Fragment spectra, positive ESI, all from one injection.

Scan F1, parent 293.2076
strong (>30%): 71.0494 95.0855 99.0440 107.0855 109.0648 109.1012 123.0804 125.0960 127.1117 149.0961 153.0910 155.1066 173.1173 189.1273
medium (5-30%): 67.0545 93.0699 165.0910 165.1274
Ion formula probably C13H29N2O5+. This ion alone may not settle the call. Estimated probability 0.60. RT = 122 s

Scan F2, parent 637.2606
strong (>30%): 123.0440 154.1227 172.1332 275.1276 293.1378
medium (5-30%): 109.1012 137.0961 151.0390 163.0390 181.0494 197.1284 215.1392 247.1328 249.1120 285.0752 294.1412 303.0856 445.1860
By mass alone: 109.1012 C8H13+. No formula scored well. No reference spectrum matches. RT = 131 s

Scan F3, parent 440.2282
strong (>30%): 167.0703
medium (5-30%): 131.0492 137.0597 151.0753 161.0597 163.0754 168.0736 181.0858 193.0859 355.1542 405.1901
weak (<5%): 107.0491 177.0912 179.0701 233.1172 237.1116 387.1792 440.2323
Fragment formulas: 355.1542 C21H23O5+, 193.0859 C11H13O3+, 181.0858 C10H13O3+, 167.0703 C9H11O3+, 163.0754 C10H11O2+, 161.0597 C10H9O2+. [M+NH4]+ of C22H30O8; best candidate, uncertain: 5,5'-Dimethoxysecoisolariciresinol, COc1cc(CC(CO)C(CO)Cc2cc(OC)c(O)c(OC)c2)cc(OC)c1O. Likely class: Dibenzylbutane lignans. Estimated probability 0.53. RT = 135 s.
Candidates for C22H30O8 [M+NH4]+, with the chance of each: 0.53 5,5'-Dimethoxysecoisolariciresinol, COc1cc(CC(CO)C(CO)Cc2cc(OC)c(O)c(OC)c2)cc(OC)c1O | 0.47 something else

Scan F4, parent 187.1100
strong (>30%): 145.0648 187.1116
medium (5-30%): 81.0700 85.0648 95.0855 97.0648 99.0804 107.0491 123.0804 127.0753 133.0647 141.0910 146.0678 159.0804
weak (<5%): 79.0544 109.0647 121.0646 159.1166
Likely formula C13H14O ([M+H]+, ion C13H15O+). Estimated probability 0.83. RT = 136 s

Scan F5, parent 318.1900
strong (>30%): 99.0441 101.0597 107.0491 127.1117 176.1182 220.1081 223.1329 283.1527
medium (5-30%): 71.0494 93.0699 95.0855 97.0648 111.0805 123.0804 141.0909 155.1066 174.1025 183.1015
Mass differences fit H2O + NH3 to 283.1527. Ion formula probably C15H28NO6+. Estimated probability 0.81. RT = 139 s

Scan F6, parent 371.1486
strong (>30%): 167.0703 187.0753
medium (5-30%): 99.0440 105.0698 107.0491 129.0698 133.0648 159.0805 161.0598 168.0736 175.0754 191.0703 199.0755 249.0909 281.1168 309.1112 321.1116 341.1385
Fragments: 187.0753 C12H11O2+, 167.0703 C9H11O3+. Ion formula probably C21H23O6+. Estimated probability 0.88. RT = 145 s.
Candidates for C21H24O7 [M+H-H2O]+, with the chance of each: 0.20 Simulanol, COc1cc(C2Oc3c(OC)cc(C=CCO)cc3C2CO)cc(OC)c1O | 0.80 something else

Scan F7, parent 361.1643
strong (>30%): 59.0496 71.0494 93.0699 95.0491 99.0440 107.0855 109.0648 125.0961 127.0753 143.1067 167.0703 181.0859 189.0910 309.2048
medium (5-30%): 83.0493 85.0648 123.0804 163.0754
Ion formula probably C18H26NaO6+. This ion alone may not settle the call. Estimated probability 0.56. RT = 145 s

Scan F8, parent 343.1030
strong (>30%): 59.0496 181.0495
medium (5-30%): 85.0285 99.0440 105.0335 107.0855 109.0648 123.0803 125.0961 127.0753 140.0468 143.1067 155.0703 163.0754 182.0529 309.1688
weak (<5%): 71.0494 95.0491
Mass differences fit C6H10O5 to 181.0495. Peaks explained: 181.0495 C9H9O4+, 59.0496 C3H7O+. Ion formula probably C15H19O9+. Estimated probability 0.51. RT = 152 s

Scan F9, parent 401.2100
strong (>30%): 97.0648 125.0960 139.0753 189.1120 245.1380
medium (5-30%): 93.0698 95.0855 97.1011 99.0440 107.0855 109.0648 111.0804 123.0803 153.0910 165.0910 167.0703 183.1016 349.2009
By mass alone: 107.0855 C8H11+, 97.1011 C7H13+, 95.0855 C7H11+, 93.0698 C7H9+. Candidate ion formulas, none certain: C19H33N2O5S+ (96% of fragment height). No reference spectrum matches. RT = 154 s

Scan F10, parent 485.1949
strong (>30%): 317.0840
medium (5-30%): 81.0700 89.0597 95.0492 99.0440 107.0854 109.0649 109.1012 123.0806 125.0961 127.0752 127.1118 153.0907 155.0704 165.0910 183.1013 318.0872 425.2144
By mass alone: 109.1012 C8H13+, 107.0854 C8H11+, 89.0597 C4H9O2+, 81.0700 C6H9+. No formula scored well. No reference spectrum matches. RT = 155 s

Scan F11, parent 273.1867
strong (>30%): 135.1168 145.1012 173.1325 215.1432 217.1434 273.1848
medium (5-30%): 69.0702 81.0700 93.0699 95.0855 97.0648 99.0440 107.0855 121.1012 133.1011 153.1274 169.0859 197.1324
By mass alone: 173.1325 C13H17+, 145.1012 C11H13+, 135.1168 C10H15+, 107.0855 C8H11+, 95.0855 C7H11+, 93.0699 C7H9+, 81.0700 C6H9+, 69.0702 C5H9+. No formula scored well. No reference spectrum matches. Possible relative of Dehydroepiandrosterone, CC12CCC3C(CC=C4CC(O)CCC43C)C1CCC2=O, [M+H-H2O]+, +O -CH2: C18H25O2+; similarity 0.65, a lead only. RT = 156 s

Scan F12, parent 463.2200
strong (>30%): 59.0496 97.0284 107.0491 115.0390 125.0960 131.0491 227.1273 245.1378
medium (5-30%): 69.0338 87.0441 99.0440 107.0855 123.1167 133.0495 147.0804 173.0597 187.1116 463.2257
By mass alone: 123.1167 C9H15+, 115.0390 C5H7O3+, 107.0855 C8H11+, 87.0441 C4H7O2+, 69.0338 C4H5O+, 59.0496 C3H7O+. Candidate ion formulas, none certain: C21H35O11+ (100% of fragment height). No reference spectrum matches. RT = 157 s

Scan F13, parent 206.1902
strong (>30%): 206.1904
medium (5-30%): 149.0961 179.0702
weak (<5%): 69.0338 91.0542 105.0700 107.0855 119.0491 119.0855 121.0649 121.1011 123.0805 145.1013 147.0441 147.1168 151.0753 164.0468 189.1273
Mass differences fit C3H9N to 147.1168. Fragments: 147.1168 C11H15+, 119.0855 C9H11+, 107.0855 C8H11+, 105.0700 C8H9+, 91.0542 C7H7+. Ion formula probably C14H24N+. RT = 171 s

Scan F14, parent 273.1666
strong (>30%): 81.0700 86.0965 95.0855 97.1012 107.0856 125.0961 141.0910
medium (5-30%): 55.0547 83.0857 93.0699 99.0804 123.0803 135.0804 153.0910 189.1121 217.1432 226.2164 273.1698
By mass alone: 107.0856 C8H11+, 97.1012 C7H13+, 95.0855 C7H11+, 93.0699 C7H9+, 83.0857 C6H11+, 81.0700 C6H9+, 55.0547 C4H7+. No formula scored well. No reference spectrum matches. RT = 172 s

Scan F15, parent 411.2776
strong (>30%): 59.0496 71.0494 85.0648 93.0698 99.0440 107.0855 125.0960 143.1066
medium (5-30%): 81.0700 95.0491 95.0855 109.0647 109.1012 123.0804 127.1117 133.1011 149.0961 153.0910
By mass alone: 109.1012 C8H13+, 107.0855 C8H11+, 95.0855 C7H11+, 93.0698 C7H9+, 81.0700 C6H9+, 71.0494 C4H7O+, 59.0496 C3H7O+. No formula scored well. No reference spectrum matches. RT = 172 s

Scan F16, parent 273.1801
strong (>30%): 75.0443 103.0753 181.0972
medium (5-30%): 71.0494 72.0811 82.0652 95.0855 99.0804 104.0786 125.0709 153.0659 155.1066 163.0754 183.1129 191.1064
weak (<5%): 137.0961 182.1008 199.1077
Fragments: 163.0754 C10H11O2+, 155.1066 C9H15O2+, 125.0709 C6H9N2O+, 103.0753 C5H11O2+, 95.0855 C7H11+, 75.0443 C3H7O2+. Ion formula probably C13H25N2O4+. Estimated probability 0.56. RT = 177 s

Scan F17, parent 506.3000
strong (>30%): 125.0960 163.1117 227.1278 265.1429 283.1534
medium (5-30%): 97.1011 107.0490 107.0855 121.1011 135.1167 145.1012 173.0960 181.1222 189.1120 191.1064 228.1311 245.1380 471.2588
Ion formula probably C24H44NO10+. RT = 178 s

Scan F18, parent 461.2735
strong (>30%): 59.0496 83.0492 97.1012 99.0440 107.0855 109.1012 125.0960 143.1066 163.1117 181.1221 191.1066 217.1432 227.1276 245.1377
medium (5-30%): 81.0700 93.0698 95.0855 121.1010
Candidate ion formulas, none certain: C23H41O9+ (100% of fragment height). The first would be C23H40O9 as [M+H]+. Assuming C23H41O9+: peaks explained: 227.1276 C12H19O4+, 217.1432 C11H21O4+, 107.0855 C8H11+, 59.0496 C3H7O+. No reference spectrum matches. RT = 178 s

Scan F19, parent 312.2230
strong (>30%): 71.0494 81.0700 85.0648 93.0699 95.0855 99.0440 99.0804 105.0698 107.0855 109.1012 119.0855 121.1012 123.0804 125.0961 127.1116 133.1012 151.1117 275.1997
By mass alone: 109.1012 C8H13+, 107.0855 C8H11+, 105.0698 C8H9+, 95.0855 C7H11+, 93.0699 C7H9+, 81.0700 C6H9+, 71.0494 C4H7O+. No formula scored well. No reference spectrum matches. RT = 179 s

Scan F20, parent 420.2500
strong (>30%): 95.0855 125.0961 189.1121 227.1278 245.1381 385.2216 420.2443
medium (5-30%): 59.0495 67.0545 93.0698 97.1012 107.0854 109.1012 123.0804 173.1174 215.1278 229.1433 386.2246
By mass alone: 109.1012 C8H13+, 107.0854 C8H11+, 97.1012 C7H13+, 95.0855 C7H11+, 93.0698 C7H9+, 67.0545 C5H7+, 59.0495 C3H7O+. No formula scored well. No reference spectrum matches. RT = 179 s

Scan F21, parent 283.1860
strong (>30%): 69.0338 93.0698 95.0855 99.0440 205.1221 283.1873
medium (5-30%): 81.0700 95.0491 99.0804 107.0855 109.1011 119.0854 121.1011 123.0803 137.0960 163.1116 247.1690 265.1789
By mass alone: 81.0700 C6H9+, 69.0338 C4H5O+. Candidate ion formulas, none certain: C11H27N2O6+ (82% of fragment height). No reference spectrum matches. RT = 186 s

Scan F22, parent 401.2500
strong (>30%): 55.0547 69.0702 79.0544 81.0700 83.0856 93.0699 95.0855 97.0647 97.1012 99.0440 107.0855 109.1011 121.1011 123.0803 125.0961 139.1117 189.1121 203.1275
By mass alone: 107.0855 C8H11+, 97.1012 C7H13+, 95.0855 C7H11+, 93.0699 C7H9+, 83.0856 C6H11+, 81.0700 C6H9+, 69.0702 C5H9+, 55.0547 C4H7+. No formula scored well. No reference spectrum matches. RT = 186 s

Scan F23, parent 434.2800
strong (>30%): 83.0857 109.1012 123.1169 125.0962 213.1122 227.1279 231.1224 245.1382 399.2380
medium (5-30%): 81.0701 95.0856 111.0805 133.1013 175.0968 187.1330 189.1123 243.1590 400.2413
By mass alone: 123.1169 C9H15+, 109.1012 C8H13+, 95.0856 C7H11+, 83.0857 C6H11+, 81.0701 C6H9+. No formula scored well. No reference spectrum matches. RT = 190 s

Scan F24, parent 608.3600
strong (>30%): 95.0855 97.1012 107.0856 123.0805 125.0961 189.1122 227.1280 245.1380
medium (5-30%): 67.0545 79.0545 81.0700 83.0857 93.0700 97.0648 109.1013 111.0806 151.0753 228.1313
Ion formula probably C29H54NO12+. RT = 194 s

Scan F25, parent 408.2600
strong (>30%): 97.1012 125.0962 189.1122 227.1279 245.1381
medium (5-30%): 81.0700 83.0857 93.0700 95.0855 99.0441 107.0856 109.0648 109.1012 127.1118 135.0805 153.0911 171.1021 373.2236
Mass differences fit H2O + NH3 to 373.2236. By mass alone: 171.1021 C9H15O3+, 109.1012 C8H13+, 107.0856 C8H11+, 97.1012 C7H13+, 95.0855 C7H11+, 93.0700 C7H9+, 83.0857 C6H11+, 81.0700 C6H9+. Candidate ion formulas, none certain: C19H38NO8+ (90% of fragment height). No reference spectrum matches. RT = 197 s

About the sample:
Organism or sample type: Homo sapiens
Acquired on: Q Exactive
Sample metadata: extract: ethanol-water (9:1); time: day 4; material: oral cavity swab; method: C18 reverse phase, positive ESI, Q Exactive
Tags: SEED, untargeted metabolomics, fecal
